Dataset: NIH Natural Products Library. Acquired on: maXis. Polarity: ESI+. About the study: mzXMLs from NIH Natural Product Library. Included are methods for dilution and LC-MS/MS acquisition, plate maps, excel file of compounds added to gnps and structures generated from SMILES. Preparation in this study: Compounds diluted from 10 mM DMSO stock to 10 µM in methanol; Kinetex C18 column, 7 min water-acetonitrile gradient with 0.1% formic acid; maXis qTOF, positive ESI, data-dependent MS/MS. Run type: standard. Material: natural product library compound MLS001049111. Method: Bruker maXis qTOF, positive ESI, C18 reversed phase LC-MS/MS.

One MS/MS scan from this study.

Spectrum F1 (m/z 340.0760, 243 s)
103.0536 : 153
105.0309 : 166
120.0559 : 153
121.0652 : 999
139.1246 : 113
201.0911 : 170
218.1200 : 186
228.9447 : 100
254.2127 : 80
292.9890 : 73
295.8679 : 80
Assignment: Low-mass fragments fit 139.1246 C8H15N2+. Candidate ion formulas, none certain: C14H18N3O3S2+ (score 0.10, explains 75%).
